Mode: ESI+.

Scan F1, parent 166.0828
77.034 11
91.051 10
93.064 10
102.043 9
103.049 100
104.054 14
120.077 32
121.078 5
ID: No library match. No confident formula. Precursor loses CH2O2 to 120.077. By mass alone: 103.049 C3H7N2O2+. It comes off at 19 s.

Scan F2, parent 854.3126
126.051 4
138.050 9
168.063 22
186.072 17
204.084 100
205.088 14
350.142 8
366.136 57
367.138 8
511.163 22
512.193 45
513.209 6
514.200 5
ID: Composition C32H56NO25+; not identified further. This scan alone may not settle the call. It comes off at 21 s.

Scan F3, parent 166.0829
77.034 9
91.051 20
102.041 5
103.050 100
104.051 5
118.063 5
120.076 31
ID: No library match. No confident formula. Precursor loses C2H5NO2 to 91.051. By mass alone: 103.050 C3H7N2O2+. It comes off at 54 s.

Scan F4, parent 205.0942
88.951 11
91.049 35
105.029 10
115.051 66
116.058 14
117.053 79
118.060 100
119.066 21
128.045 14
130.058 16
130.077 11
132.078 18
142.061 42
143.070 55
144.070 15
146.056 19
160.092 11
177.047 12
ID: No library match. No confident formula. By mass alone: 143.070 C7H11O3+. It comes off at 110 s.

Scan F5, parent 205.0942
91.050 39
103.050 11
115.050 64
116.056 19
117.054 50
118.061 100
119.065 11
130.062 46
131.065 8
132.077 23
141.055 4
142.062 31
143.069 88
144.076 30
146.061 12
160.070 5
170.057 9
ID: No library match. No confident formula. Precursor loses C2H5NO2 to 130.062. By mass alone: 115.050 C4H7N2O2+, 103.050 C3H7N2O2+. It comes off at 146 s.

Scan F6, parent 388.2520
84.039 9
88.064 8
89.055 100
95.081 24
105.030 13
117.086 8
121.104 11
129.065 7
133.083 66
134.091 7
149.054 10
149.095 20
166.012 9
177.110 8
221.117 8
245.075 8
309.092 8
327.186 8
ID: Tentative composition C16H38NO9+. Some main peaks are unassigned, so the spectrum may be mixed. It comes off at 187 s.

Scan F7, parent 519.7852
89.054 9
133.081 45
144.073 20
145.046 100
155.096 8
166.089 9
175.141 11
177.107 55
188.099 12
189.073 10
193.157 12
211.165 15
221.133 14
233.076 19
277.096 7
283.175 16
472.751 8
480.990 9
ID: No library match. No confident formula. It comes off at 248 s.

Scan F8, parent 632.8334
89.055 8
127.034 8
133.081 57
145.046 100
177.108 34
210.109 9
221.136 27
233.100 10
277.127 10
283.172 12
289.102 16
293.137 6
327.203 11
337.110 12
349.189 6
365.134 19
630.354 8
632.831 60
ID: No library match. No confident formula. It comes off at 260 s.

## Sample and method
Source: Homo sapiens
Mass spectrometer: maXis
Study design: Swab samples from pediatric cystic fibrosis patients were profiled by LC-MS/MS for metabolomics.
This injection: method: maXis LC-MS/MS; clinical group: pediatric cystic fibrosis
Title: Pediatric CF samples
